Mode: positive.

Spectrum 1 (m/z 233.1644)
m/z 104.0086 intensiteit 7; m/z 148.1123 intensiteit 21 C10H14N+ (C4H7NO lost); m/z 162.1282 intensiteit 11 C11H16N+ (C3H5NO lost);
m/z 174.1273 intensiteit 26 C12H16N+ (C2H5NO lost); m/z 176.1440 intensiteit 6 C12H18N+ (C2H3NO lost); m/z 190.1586 intensiteit 9 C13H20N+ (HNCO lost);
m/z 233.1645 intensiteit 100 precursor
Best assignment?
Ion C14H21N2O+, likely [M+H]+ of C14H20N2O; structure open. Estimated probability 0.80. tR 9.4 min.

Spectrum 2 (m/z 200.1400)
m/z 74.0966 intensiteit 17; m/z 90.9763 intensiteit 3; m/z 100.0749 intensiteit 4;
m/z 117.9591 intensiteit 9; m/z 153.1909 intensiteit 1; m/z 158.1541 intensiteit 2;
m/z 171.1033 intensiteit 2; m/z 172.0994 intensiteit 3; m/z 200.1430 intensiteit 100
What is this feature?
No formula scored well. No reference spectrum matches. tR 9.3 min.

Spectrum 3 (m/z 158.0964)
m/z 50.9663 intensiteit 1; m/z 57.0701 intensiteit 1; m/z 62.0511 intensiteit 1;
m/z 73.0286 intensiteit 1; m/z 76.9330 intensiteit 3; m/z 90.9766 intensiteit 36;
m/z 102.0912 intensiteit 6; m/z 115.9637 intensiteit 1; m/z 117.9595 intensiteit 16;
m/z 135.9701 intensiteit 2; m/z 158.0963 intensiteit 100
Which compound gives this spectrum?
Likely inorganic or metal-containing ion. This scan alone may not settle the call. Estimated probability 0.78. tR 9.2 min.

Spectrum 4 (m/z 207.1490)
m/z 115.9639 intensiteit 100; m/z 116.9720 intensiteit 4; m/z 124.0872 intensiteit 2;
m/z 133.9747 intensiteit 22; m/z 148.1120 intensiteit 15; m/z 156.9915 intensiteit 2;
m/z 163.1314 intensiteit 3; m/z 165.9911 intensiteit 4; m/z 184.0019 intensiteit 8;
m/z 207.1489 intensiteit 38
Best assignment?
Ion formula probably C12H19N2O+. Another ion of the same compound would help confirm this. tR 9.3 min.

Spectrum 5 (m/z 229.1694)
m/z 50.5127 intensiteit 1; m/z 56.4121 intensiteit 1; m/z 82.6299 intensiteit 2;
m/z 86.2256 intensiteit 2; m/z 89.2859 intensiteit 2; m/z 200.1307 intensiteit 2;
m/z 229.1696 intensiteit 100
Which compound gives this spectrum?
Ion formula probably C15H21N2+. This scan alone may not settle the call. tR 9.6 min.

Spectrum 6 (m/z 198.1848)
m/z 55.0500 intensiteit 5; m/z 69.0701 intensiteit 13 C5H9+; m/z 74.0966 intensiteit 100 C4H12N+;
m/z 83.0855 intensiteit 13 C6H11+; m/z 90.9766 intensiteit 31; m/z 97.1012 intensiteit 7 C7H13+;
m/z 100.0756 intensiteit 38 C5H10NO+ (C7H14 lost); m/z 117.9594 intensiteit 34; m/z 135.9692 intensiteit 9;
m/z 198.1852 intensiteit 22 precursor
What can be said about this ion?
Ion C12H24NO+, likely [M+H]+ of C12H23NO; structure open. Estimated probability 0.72. tR 9.2 min.

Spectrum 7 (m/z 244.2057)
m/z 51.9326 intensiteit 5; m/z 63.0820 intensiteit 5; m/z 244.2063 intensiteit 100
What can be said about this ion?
Ion formula probably C17H26N+. This scan alone may not settle the call. tR 9.4 min.

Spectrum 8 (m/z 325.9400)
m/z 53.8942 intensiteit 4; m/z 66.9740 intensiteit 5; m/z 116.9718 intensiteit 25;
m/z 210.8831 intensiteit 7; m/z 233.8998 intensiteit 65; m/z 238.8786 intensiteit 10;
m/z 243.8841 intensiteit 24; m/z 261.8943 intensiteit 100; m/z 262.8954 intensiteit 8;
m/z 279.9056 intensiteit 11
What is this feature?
Likely inorganic or metal-containing ion. Estimated probability 0.80. tR 9.7 min.

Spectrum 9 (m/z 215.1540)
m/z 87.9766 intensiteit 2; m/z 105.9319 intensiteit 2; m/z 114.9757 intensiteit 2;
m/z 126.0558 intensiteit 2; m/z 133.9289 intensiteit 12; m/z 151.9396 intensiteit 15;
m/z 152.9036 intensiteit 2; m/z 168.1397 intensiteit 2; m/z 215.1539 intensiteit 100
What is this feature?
Ion formula probably C14H19N2+. Another ion of the same compound would help confirm this. tR 9.5 min.

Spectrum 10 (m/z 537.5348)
m/z 84.0671 intensiteit 6; m/z 110.8966 intensiteit 6; m/z 281.2944 intensiteit 31 C18H37N2+;
m/z 282.2781 intensiteit 100 C18H36NO+; m/z 299.3061 intensiteit 13 C18H39N2O+; m/z 467.6684 intensiteit 7
Annotation?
[M+H]+ of C34H68N2O2; probably N-[2-(hexadecanoylamino)ethyl]hexadecanamide, CCCCCCCCCCCCCCCC(=O)NCCNC(=O)CCCCCCCCCCCCCCC or a near isomer. Likely class: Fatty Acyls. Estimated probability 0.72. tR 9.6 min.
Candidates for C34H68N2O2 [M+H]+, with the chance of each: N-[2-(hexadecanoylamino)ethyl]hexadecanamide, CCCCCCCCCCCCCCCC(=O)NCCNC(=O)CCCCCCCCCCCCCCC: 72%; 2-hexyl-N-[2-(2-hexyldecanoylamino)ethyl]decanamide, CCCCCCCCC(CCCCCC)C(=O)NCCNC(=O)C(CCCCCC)CCCCCCCC: 4%; other: 24%

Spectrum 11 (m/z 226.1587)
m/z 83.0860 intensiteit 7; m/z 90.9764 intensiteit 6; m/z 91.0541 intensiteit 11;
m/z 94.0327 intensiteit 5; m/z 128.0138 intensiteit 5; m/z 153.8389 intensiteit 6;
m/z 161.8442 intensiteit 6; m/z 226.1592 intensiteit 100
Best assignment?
Ion formula probably C16H20N+. tR 9.5 min.

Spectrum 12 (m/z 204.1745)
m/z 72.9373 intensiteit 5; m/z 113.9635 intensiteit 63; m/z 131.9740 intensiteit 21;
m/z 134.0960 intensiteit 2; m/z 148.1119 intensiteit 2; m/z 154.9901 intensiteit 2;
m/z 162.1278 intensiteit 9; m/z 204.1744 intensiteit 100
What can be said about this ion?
Ion formula probably C14H22N+. This scan alone may not settle the call. tR 9.3 min.

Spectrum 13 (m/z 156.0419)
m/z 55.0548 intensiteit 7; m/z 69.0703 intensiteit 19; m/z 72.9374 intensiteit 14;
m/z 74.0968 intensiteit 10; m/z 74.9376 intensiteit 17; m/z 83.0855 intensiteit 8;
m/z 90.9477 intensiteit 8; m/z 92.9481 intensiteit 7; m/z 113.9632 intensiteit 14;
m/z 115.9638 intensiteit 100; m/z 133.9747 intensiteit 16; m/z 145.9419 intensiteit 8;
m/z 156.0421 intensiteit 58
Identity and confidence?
Likely inorganic or metal-containing ion. This scan alone may not settle the call. Estimated probability 0.78. tR 9.4 min.

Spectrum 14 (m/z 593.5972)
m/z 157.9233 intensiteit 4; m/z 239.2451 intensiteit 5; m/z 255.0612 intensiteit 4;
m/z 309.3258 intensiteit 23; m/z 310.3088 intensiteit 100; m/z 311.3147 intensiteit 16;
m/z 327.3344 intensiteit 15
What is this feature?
Ion formula C38H77N2O2+; adduct and structure open. tR 9.5 min.

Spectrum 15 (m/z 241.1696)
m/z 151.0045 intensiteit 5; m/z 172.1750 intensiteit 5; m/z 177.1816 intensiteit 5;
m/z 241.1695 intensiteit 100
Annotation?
Ion formula probably C16H21N2+. This scan alone may not settle the call. tR 9.5 min.

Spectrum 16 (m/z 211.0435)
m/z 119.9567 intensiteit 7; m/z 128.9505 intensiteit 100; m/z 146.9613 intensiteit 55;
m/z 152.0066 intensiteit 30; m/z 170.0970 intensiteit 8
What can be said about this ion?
Likely inorganic or metal-containing ion. Estimated probability 0.80. tR 9.3 min.

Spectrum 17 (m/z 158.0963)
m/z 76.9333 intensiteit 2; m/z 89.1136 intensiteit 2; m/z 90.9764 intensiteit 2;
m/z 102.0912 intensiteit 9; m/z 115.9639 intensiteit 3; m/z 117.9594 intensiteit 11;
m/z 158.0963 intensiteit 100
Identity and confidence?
Likely inorganic or metal-containing ion. This scan alone may not settle the call. Estimated probability 0.78. tR 9.6 min.

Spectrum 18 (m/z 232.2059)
m/z 82.9581 intensiteit 3; m/z 104.0079 intensiteit 4; m/z 148.1120 intensiteit 8 C10H14N+ (C6H12 lost);
m/z 174.1276 intensiteit 18 C12H16N+ (C4H10 lost); m/z 190.1575 intensiteit 5; m/z 232.2059 intensiteit 100 precursor
What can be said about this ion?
Ion C16H26N+, likely [M+H]+ of C16H25N; structure open. Estimated probability 0.76. tR 9.3 min.

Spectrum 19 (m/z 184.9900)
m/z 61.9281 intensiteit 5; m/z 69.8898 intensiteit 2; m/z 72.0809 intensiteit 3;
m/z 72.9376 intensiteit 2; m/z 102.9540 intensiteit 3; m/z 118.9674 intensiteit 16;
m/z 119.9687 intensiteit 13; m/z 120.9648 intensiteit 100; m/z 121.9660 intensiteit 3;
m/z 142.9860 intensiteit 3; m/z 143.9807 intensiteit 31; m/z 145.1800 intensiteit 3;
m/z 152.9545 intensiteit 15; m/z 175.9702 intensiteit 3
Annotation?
Likely inorganic or metal-containing ion. Estimated probability 0.80. tR 9.2 min.

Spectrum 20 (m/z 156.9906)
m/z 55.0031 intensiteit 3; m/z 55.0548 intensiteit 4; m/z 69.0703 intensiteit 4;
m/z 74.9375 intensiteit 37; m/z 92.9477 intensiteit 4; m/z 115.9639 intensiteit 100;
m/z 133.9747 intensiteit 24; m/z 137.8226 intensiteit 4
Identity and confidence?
Likely inorganic or metal-containing ion. Estimated probability 0.80. tR 9.6 min.

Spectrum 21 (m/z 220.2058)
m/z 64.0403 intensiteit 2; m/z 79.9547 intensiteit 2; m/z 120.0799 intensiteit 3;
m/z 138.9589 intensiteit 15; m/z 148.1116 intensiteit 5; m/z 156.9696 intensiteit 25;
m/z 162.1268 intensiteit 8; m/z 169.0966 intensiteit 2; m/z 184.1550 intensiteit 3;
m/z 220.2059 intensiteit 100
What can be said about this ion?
Ion formula C15H26N+; adduct and structure open. This scan alone may not settle the call. tR 9.4 min.

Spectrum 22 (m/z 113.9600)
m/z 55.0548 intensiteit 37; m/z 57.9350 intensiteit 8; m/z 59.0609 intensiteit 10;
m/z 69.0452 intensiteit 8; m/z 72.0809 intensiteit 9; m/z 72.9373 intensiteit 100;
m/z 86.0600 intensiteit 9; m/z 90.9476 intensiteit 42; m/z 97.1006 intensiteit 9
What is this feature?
Likely inorganic or metal-containing ion. Estimated probability 0.80. tR 9.2 min.

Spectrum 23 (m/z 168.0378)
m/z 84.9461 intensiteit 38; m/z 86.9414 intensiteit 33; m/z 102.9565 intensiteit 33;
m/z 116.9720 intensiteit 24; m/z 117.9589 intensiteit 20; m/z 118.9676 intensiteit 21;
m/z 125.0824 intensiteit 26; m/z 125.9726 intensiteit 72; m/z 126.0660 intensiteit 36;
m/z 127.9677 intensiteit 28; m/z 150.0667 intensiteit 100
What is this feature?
Likely inorganic or metal-containing ion. This scan alone may not settle the call. Estimated probability 0.78. tR 9.5 min.

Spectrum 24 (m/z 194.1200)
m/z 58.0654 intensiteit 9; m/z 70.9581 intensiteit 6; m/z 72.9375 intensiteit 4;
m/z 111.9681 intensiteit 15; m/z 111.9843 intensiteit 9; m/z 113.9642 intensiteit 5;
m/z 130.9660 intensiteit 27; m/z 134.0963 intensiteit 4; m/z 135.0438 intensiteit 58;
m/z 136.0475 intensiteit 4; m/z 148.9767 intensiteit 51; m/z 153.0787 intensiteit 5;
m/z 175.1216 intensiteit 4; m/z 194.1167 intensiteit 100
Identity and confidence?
Ion C11H16NO2+, likely [M+H]+ of C11H15NO2; structure open. tR 9.3 min.

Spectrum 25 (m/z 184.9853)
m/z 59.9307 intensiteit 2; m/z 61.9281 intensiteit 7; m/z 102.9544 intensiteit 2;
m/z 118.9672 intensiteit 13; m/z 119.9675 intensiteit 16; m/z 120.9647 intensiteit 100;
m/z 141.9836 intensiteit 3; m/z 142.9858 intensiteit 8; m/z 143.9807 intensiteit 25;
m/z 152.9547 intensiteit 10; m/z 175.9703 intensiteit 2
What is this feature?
Likely inorganic or metal-containing ion. Estimated probability 0.80. tR 9.5 min.

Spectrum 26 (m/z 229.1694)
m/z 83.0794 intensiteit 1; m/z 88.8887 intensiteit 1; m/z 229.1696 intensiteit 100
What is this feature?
Ion formula probably C15H21N2+. This scan alone may not settle the call. tR 9.2 min.

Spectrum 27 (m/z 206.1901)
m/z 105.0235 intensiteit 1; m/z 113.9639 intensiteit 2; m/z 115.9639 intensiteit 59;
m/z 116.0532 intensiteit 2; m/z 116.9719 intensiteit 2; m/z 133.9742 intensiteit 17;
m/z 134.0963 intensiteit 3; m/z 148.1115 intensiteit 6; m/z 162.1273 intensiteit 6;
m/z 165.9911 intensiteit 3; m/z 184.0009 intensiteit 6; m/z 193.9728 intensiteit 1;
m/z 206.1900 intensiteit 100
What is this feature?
No formula scored well. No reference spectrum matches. tR 9.5 min.

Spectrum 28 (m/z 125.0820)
m/z 57.9351 intensiteit 1; m/z 83.0604 intensiteit 10 C4H7N2+ (CH2N2 lost); m/z 84.0445 intensiteit 11;
m/z 84.0557 intensiteit 10 C3H6N3+ (C2H3N lost); m/z 84.9457 intensiteit 1; m/z 97.0760 intensiteit 2;
m/z 102.9561 intensiteit 2; m/z 107.0604 intensiteit 4; m/z 116.9717 intensiteit 1;
m/z 125.0820 intensiteit 100 precursor
What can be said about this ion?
Ion formula probably C5H9N4+. Estimated probability 0.88. tR 9.2 min.

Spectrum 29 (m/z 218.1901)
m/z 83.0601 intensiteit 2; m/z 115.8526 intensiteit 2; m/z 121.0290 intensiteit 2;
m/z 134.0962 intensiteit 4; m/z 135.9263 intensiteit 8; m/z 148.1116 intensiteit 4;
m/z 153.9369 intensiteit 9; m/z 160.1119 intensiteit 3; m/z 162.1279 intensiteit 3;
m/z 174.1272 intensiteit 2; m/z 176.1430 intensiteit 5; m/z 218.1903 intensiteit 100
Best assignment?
Ion formula probably C15H24N+. tR 9.4 min.

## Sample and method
Instrument: Q Exactive
Sample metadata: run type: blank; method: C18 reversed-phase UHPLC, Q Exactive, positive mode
Title: SEED - Rat Cecum
MassIVE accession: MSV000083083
